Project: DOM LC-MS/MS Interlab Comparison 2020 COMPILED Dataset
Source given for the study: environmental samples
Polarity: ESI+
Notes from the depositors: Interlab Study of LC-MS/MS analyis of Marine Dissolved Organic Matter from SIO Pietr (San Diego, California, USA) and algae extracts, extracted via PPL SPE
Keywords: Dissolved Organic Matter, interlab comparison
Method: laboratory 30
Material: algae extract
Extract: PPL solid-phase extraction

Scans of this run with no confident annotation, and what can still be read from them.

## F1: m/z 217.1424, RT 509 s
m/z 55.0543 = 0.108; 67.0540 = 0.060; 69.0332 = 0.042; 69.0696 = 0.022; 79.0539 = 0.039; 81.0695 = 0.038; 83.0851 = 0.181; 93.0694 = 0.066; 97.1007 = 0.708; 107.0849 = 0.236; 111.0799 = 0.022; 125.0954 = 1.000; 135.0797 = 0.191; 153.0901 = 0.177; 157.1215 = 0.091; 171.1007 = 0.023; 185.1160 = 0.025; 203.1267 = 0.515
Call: Likely Dimethyl azelate, COC(=O)CCCCCCCC(=O)OC (C11H20O4, [M+H]+).
Ranked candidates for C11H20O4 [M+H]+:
- Dimethyl azelate, COC(=O)CCCCCCCC(=O)OC 0.71
- 10-Methoxy-10-oxodecanoic acid, COC(=O)CCCCCCCCC(=O)O 0.04
- other 0.25
Peak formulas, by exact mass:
- 203.1267 C10H19O4+ (loss of CH2)
- 157.1215 C9H17O2+ from *CCCCCCCC(=O)OC
- 153.0901 C9H13O2+ (loss of C2H8O2)
- 135.0797 C9H11O+ (loss of C2H10O3)
- 125.0954 C8H13O+ (loss of C3H8O3)
- 107.0849 C8H11+
- 97.1007 C7H13+
- 93.0694 C7H9+
- 83.0851 C6H11+
- 69.0332 C4H5O+
- 67.0540 C5H7+
- 55.0543 C4H7+

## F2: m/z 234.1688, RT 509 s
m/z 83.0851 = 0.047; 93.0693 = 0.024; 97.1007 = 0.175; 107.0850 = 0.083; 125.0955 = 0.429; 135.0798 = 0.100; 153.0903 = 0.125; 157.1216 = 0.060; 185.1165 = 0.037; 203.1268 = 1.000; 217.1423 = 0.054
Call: [M+NH4]+ of C11H20O4; a weak lead is Dimethyl azelate, COC(=O)CCCCCCCC(=O)OC or something close to it.
Ranked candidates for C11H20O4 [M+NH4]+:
- Dimethyl azelate, COC(=O)CCCCCCCC(=O)OC 0.32
- 10-Methoxy-10-oxodecanoic acid, COC(=O)CCCCCCCCC(=O)O 0.06
- other 0.62
Peak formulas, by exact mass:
- 217.1423 C11H21O4+ (loss of NH3)
- 203.1268 C10H19O4+ (loss of CH5N)
- 157.1216 C9H17O2+ (loss of C2H7NO2)
- 153.0903 C9H13O2+ (loss of C2H11NO2)
- 135.0798 C9H11O+ (loss of C2H13NO3)
- 125.0955 C8H13O+
- 107.0850 C8H11+
- 97.1007 C7H13+
- 83.0851 C6H11+

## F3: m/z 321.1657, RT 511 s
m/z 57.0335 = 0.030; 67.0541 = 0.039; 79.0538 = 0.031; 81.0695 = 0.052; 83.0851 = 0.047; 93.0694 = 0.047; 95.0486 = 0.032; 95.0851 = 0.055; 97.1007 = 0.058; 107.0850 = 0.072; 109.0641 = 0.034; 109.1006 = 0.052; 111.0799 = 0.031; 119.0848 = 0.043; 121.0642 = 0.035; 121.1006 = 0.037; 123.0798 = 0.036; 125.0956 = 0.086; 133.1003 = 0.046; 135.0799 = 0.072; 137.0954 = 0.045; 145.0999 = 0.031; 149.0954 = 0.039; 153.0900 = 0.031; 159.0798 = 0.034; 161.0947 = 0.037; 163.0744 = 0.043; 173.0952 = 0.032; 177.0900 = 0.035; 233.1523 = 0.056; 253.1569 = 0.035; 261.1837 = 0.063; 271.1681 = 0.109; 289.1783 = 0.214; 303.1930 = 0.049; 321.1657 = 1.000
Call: The ion is C16H26NaO5+. This ion alone may not settle the call.
Peak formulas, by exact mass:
- 321.1657 C16H26NaO5+ precursor
- 233.1523 C15H21O2+ (loss of CH5NaO3)
- 177.0900 C11H13O2+
- 173.0952 C12H13O+
- 163.0744 C10H11O2+
- 161.0947 C11H13O+
- 159.0798 C11H11O+
- 153.0900 C9H13O2+
- 149.0954 C10H13O+
- 145.0999 C11H13+
- 137.0954 C9H13O+
- 135.0799 C9H11O+
- 133.1003 C10H13+
- 125.0956 C8H13O+
- 123.0798 C8H11O+
- 121.1006 C9H13+
- 121.0642 C8H9O+
- 119.0848 C9H11+
- 111.0799 C7H11O+
- 109.1006 C8H13+
- 109.0641 C7H9O+
- 107.0850 C8H11+
- 97.1007 C7H13+
- 95.0851 C7H11+
- 95.0486 C6H7O+
- 93.0694 C7H9+
- 83.0851 C6H11+
- 81.0695 C6H9+
- 79.0538 C6H7+
- 67.0541 C5H7+
- 57.0335 C3H5O+

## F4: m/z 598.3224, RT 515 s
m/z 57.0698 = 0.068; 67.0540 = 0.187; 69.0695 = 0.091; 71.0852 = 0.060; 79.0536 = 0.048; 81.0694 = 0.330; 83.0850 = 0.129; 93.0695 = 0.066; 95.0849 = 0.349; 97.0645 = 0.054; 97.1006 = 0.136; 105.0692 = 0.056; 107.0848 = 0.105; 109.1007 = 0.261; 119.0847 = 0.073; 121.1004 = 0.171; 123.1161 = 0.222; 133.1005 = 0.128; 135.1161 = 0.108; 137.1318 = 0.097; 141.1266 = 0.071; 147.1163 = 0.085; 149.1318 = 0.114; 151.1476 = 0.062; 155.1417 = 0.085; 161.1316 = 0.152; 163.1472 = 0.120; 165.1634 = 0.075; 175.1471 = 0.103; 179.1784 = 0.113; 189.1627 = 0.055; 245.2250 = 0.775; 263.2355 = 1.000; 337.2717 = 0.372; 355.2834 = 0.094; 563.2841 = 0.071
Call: A weak lead: SQMG 18:2, C27H48O11S, [M+NH4]+.
Peak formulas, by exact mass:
- 563.2841 C27H47O10S+ (loss of H2O + NH3)
- 355.2834 C21H39O4+
- 337.2717 C21H37O3+
- 263.2355 C18H31O+
- 245.2250 C18H29+
- 189.1627 C14H21+
- 179.1784 C13H23+
- 175.1471 C13H19+
- 165.1634 C12H21+
- 163.1472 C12H19+
- 161.1316 C12H17+
- 155.1417 C10H19O+
- 151.1476 C11H19+
- 149.1318 C11H17+
- 147.1163 C11H15+
- 141.1266 C9H17O+
- 137.1318 C10H17+
- 135.1161 C10H15+
- 133.1005 C10H13+
- 123.1161 C9H15+
- 121.1004 C9H13+
- 119.0847 C9H11+
- 109.1007 C8H13+
- 107.0848 C8H11+
- 105.0692 C8H9+
- 97.1006 C7H13+
- 97.0645 C6H9O+
- 95.0849 C7H11+
- 93.0695 C7H9+
- 83.0850 C6H11+
- 81.0694 C6H9+
- 79.0536 C6H7+
- 71.0852 C5H11+
- 69.0695 C5H9+
- 67.0540 C5H7+
- 57.0698 C4H9+

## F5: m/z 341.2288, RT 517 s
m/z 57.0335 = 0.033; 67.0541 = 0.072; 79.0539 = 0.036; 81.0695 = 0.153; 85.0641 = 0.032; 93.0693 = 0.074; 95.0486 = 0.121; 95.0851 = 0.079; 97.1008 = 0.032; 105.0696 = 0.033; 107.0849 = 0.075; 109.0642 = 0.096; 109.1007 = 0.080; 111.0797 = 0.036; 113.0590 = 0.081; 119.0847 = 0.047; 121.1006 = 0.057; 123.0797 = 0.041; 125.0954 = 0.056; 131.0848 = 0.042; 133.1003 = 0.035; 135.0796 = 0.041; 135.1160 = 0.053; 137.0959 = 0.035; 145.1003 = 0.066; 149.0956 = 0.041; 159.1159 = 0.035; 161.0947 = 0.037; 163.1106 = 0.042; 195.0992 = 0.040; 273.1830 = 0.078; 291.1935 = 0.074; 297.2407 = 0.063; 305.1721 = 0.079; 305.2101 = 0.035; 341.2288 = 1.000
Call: Fragments with one fitting formula: 159.1159 C12H15+, 145.1003 C11H13+, 135.1160 C10H15+, 135.0796 C9H11O+, 133.1003 C10H13+, 131.0848 C10H11+, 125.0954 C8H13O+, 123.0797 C8H11O+, 121.1006 C9H13+, 119.0847 C9H11+, 113.0590 C6H9O2+, 111.0797 C7H11O+, 109.1007 C8H13+, 109.0642 C7H9O+, 107.0849 C8H11+, 105.0696 C8H9+, 97.1008 C7H13+, 95.0851 C7H11+, 95.0486 C6H7O+, 93.0693 C7H9+, 85.0641 C5H9O+, 81.0695 C6H9+, 79.0539 C6H7+, 67.0541 C5H7+, 57.0335 C3H5O+.

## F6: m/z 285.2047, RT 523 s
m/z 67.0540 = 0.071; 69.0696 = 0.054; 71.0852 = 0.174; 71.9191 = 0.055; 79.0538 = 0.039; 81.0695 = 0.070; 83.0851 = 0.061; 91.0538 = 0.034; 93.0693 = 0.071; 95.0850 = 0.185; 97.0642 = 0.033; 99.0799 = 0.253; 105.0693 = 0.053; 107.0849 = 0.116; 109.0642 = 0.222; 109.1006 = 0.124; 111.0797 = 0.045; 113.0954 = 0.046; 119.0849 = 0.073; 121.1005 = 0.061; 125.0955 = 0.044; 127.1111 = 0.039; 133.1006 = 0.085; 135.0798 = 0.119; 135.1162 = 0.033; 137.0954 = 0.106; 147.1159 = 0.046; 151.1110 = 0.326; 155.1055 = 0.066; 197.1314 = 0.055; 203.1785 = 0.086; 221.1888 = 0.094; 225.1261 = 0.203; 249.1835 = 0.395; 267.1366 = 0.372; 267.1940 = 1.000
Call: C16H29O4+; most likely C16H28O4 as [M+H]+. No structure assigned.
Peak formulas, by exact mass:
- 267.1940 C16H27O3+ (loss of H2O)
- 249.1835 C16H25O2+ (loss of 2 H2O)
- 221.1888 C15H25O+ (loss of CH2O2 + H2O)
- 203.1785 C15H23+ (loss of CH6O4)
- 197.1314 C15H17+ (loss of CH12O4)
- 155.1055 C9H15O2+
- 151.1110 C10H15O+
- 147.1159 C11H15+
- 137.0954 C9H13O+
- 135.0798 C9H11O+
- 133.1006 C10H13+
- 125.0955 C8H13O+
- 121.1005 C9H13+
- 119.0849 C9H11+
- 113.0954 C7H13O+
- 111.0797 C7H11O+
- 109.1006 C8H13+
- 109.0642 C7H9O+
- 107.0849 C8H11+
- 105.0693 C8H9+
- 99.0799 C6H11O+
- 95.0850 C7H11+
- 93.0693 C7H9+
- 83.0851 C6H11+
- 81.0695 C6H9+
- 71.0852 C5H11+
- 69.0696 C5H9+
- 67.0540 C5H7+

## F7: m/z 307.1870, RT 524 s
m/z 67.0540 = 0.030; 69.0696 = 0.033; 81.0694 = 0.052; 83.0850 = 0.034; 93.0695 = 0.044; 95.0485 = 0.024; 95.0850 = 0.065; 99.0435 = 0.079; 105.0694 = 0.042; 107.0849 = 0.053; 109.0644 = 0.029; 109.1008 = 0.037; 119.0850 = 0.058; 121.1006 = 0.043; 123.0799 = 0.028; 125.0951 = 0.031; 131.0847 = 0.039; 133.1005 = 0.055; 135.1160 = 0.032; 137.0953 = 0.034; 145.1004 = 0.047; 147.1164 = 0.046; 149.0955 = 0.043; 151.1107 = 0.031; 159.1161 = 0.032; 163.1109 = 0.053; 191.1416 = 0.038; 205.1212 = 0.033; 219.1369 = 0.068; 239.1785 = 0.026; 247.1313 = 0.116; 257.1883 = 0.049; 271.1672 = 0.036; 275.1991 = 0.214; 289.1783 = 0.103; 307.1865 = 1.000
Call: The ion is C16H28NaO4+. This ion alone may not settle the call.
Peak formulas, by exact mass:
- 307.1865 C16H28NaO4+ precursor
- 219.1369 C14H19O2+ (loss of C2H9NaO2)
- 205.1212 C13H17O2+
- 191.1416 C13H19O+
- 163.1109 C11H15O+
- 159.1161 C12H15+
- 151.1107 C10H15O+
- 149.0955 C10H13O+
- 147.1164 C11H15+
- 145.1004 C11H13+
- 137.0953 C9H13O+
- 135.1160 C10H15+
- 133.1005 C10H13+
- 131.0847 C10H11+
- 125.0951 C8H13O+
- 123.0799 C8H11O+
- 121.1006 C9H13+
- 119.0850 C9H11+
- 109.1008 C8H13+
- 109.0644 C7H9O+
- 107.0849 C8H11+
- 105.0694 C8H9+
- 99.0435 C5H7O2+
- 95.0850 C7H11+
- 95.0485 C6H7O+
- 93.0695 C7H9+
- 83.0850 C6H11+
- 81.0694 C6H9+
- 69.0696 C5H9+
- 67.0540 C5H7+

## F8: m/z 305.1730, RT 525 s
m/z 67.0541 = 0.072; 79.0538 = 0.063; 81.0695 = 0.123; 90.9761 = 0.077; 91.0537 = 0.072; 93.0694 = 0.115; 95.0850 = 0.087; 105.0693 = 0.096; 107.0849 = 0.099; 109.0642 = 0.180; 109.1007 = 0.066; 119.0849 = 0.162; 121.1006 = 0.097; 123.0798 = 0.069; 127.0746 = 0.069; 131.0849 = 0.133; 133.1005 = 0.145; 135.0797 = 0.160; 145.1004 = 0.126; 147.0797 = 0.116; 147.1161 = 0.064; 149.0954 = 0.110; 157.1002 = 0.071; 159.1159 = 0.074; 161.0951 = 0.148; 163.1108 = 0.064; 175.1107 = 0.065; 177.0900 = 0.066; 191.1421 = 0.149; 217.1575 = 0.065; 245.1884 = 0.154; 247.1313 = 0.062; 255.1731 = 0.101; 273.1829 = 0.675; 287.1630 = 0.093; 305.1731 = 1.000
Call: The ion is C18H25O4+.
Peak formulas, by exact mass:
- 305.1731 C18H25O4+ precursor
- 287.1630 C18H23O3+ (loss of H2O)
- 247.1313 C15H19O3+ (loss of C3H6O)
- 217.1575 C15H21O+ (loss of C3H4O3)
- 191.1421 C13H19O+
- 177.0900 C11H13O2+
- 175.1107 C12H15O+
- 163.1108 C11H15O+
- 161.0951 C11H13O+
- 159.1159 C12H15+
- 157.1002 C12H13+
- 149.0954 C10H13O+
- 147.1161 C11H15+
- 147.0797 C10H11O+
- 145.1004 C11H13+
- 135.0797 C9H11O+
- 133.1005 C10H13+
- 131.0849 C10H11+
- 127.0746 C7H11O2+
- 123.0798 C8H11O+
- 121.1006 C9H13+
- 119.0849 C9H11+
- 109.1007 C8H13+
- 109.0642 C7H9O+
- 107.0849 C8H11+
- 105.0693 C8H9+
- 95.0850 C7H11+
- 93.0694 C7H9+
- 91.0537 C7H7+
- 81.0695 C6H9+
- 79.0538 C6H7+
- 67.0541 C5H7+

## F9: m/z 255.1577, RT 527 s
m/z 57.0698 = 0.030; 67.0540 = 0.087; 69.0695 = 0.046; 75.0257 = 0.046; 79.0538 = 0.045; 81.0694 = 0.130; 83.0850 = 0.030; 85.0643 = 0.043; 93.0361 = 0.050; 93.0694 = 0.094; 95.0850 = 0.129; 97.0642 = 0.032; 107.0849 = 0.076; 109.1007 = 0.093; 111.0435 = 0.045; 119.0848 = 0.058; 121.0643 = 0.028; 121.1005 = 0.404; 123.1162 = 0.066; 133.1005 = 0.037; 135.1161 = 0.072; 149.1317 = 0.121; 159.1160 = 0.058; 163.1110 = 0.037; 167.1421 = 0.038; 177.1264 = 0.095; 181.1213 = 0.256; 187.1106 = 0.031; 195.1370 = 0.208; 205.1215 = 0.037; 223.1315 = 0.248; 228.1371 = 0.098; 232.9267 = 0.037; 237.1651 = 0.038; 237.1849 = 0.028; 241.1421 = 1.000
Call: C14H23O4+; most likely C14H22O4 as [M+H]+. No structure assigned.
Peak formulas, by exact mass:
- 241.1421 C13H21O4+ (loss of CH2)
- 223.1315 C13H19O3+ (loss of CH4O)
- 195.1370 C12H19O2+ (loss of C2H4O2)
- 181.1213 C11H17O2+ (loss of C3H6O2)
- 177.1264 C12H17O+ (loss of C2H6O3)
- 159.1160 C12H15+ (loss of C2H8O4)
- 149.1317 C11H17+
- 135.1161 C10H15+
- 123.1162 C9H15+
- 121.1005 C9H13+
- 119.0848 C9H11+
- 111.0435 C6H7O2+
- 109.1007 C8H13+
- 107.0849 C8H11+
- 95.0850 C7H11+
- 93.0694 C7H9+
- 85.0643 C5H9O+
- 81.0694 C6H9+
- 79.0538 C6H7+
- 69.0695 C5H9+
- 67.0540 C5H7+

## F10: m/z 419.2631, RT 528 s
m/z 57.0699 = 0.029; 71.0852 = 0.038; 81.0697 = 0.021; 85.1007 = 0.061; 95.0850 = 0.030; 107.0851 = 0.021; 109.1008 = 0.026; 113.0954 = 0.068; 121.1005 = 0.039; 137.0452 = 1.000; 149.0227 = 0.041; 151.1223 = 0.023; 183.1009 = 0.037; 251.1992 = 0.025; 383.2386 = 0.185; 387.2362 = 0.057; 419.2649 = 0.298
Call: C22H35N4O4+; most likely C22H34N4O4 as [M+H]+. No structure assigned.
Peak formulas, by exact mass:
- 419.2649 C22H35N4O4+ precursor
- 387.2362 C21H31N4O3+ (loss of CH4O)
- 149.0227 C8H5O3+
- 137.0452 C5H5N4O+
- 113.0954 C7H13O+
- 85.1007 C6H13+

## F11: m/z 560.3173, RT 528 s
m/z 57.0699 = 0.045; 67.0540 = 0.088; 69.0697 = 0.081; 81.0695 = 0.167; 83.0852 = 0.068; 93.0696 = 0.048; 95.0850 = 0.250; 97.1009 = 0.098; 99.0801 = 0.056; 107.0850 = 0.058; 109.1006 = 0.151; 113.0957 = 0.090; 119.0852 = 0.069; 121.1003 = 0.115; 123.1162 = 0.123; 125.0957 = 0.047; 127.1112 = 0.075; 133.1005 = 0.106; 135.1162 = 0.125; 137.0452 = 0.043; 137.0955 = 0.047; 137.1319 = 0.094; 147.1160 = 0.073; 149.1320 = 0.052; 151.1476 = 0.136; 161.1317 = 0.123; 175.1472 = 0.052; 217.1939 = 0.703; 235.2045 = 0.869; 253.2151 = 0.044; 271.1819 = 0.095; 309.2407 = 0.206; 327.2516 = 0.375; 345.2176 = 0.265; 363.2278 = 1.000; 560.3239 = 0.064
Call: Fragments with one fitting formula: 161.1317 C12H17+, 151.1476 C11H19+, 149.1320 C11H17+, 147.1160 C11H15+, 137.1319 C10H17+, 135.1162 C10H15+, 133.1005 C10H13+, 127.1112 C8H15O+, 123.1162 C9H15+, 121.1003 C9H13+, 119.0852 C9H11+, 113.0957 C7H13O+, 109.1006 C8H13+, 107.0850 C8H11+, 99.0801 C6H11O+, 97.1009 C7H13+, 95.0850 C7H11+, 83.0852 C6H11+, 81.0695 C6H9+, 69.0697 C5H9+, 67.0540 C5H7+.

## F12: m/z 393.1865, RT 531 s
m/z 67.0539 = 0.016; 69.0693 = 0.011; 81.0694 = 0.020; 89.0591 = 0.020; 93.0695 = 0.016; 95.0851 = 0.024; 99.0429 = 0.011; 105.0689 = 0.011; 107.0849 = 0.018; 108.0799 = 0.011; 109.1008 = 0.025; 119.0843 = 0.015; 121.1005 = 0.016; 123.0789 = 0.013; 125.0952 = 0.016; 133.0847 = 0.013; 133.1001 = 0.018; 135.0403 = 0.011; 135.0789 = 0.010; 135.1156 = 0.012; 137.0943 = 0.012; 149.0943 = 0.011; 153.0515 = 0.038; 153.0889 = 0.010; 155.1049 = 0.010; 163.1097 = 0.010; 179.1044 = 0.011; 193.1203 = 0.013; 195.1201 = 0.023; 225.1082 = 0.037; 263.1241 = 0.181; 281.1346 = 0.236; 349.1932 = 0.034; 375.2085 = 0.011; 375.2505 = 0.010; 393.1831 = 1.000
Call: Fragments with one fitting formula: 133.1001 C10H13+, 125.0952 C8H13O+, 121.1005 C9H13+, 109.1008 C8H13+, 107.0849 C8H11+, 95.0851 C7H11+, 93.0695 C7H9+, 89.0591 C4H9O2+, 81.0694 C6H9+, 67.0539 C5H7+. Candidate ion formulas, none certain: C19H30NaO7+, score 0.19.

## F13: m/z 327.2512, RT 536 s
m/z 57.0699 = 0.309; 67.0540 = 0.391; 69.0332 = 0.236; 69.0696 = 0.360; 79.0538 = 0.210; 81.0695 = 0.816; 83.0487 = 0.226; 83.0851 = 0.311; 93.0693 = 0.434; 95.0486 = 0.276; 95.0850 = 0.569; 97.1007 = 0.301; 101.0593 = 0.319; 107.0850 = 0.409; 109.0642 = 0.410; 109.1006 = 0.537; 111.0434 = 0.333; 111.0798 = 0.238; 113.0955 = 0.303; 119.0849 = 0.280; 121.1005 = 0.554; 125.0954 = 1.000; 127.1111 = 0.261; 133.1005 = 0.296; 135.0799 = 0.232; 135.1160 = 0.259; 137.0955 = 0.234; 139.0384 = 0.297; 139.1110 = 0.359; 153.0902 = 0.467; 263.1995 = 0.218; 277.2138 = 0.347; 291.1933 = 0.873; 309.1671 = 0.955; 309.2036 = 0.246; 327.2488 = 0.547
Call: Fragments with one fitting formula: 153.0902 C9H13O2+, 139.1110 C9H15O+, 137.0955 C9H13O+, 135.1160 C10H15+, 127.1111 C8H15O+, 125.0954 C8H13O+, 121.1005 C9H13+, 119.0849 C9H11+, 113.0955 C7H13O+, 111.0798 C7H11O+, 111.0434 C6H7O2+, 109.1006 C8H13+, 109.0642 C7H9O+, 107.0850 C8H11+, 101.0593 C5H9O2+, 97.1007 C7H13+, 95.0850 C7H11+, 95.0486 C6H7O+, 93.0693 C7H9+, 83.0851 C6H11+, 83.0487 C5H7O+, 81.0695 C6H9+, 79.0538 C6H7+, 69.0696 C5H9+, 69.0332 C4H5O+, 67.0540 C5H7+, 57.0699 C4H9+.

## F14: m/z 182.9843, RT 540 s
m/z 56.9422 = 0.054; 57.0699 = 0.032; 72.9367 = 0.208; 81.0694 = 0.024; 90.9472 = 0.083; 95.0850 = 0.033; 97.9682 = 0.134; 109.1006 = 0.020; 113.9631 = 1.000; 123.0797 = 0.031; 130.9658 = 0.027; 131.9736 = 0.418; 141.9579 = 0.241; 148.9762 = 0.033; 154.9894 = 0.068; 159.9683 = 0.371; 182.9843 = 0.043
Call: Reads as inorganic or metal-containing ion.

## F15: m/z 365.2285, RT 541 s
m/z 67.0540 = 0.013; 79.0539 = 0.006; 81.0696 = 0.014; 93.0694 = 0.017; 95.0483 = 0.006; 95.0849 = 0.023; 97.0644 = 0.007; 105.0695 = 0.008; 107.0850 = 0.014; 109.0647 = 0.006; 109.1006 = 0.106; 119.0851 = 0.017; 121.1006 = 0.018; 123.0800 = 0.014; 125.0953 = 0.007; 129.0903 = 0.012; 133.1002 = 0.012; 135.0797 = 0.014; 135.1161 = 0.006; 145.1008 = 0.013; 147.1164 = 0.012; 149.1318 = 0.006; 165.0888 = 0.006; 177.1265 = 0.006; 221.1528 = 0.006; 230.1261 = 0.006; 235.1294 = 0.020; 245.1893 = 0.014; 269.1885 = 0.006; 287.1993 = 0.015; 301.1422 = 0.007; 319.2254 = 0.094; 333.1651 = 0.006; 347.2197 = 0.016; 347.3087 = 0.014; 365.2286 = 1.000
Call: Fragments with one fitting formula: 149.1318 C11H17+, 147.1164 C11H15+, 145.1008 C11H13+, 135.1161 C10H15+, 135.0797 C9H11O+, 133.1002 C10H13+, 129.0903 C7H13O2+, 125.0953 C8H13O+, 123.0800 C8H11O+, 121.1006 C9H13+, 119.0851 C9H11+, 109.1006 C8H13+, 107.0850 C8H11+, 105.0695 C8H9+, 97.0644 C6H9O+, 95.0849 C7H11+, 95.0483 C6H7O+, 93.0694 C7H9+, 81.0696 C6H9+, 79.0539 C6H7+, 67.0540 C5H7+.

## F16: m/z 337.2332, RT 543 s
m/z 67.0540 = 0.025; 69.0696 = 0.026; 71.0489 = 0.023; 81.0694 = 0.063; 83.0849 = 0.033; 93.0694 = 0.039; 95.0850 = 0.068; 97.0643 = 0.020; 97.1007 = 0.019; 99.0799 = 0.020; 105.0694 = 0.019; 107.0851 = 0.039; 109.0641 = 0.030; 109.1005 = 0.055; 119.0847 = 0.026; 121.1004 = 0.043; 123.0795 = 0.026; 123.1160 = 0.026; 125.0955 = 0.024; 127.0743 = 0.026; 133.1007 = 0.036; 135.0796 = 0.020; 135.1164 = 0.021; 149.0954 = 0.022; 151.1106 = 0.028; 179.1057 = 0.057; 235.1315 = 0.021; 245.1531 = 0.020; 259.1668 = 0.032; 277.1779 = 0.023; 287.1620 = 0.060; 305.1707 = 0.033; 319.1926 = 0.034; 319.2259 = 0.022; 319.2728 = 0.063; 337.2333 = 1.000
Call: C18H34NaO4+; most likely C18H34O4 as [M+Na]+. No structure assigned. This ion alone may not settle the call.
Peak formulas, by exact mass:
- 337.2333 C18H34NaO4+ precursor
- 179.1057 C11H15O2+
- 151.1106 C10H15O+
- 149.0954 C10H13O+
- 135.1164 C10H15+
- 135.0796 C9H11O+
- 133.1007 C10H13+
- 127.0743 C7H11O2+
- 125.0955 C8H13O+
- 123.1160 C9H15+
- 123.0795 C8H11O+
- 121.1004 C9H13+
- 119.0847 C9H11+
- 109.1005 C8H13+
- 109.0641 C7H9O+
- 107.0851 C8H11+
- 105.0694 C8H9+
- 99.0799 C6H11O+
- 97.1007 C7H13+
- 97.0643 C6H9O+
- 95.0850 C7H11+
- 93.0694 C7H9+
- 83.0849 C6H11+
- 81.0694 C6H9+
- 71.0489 C4H7O+
- 69.0696 C5H9+
- 67.0540 C5H7+
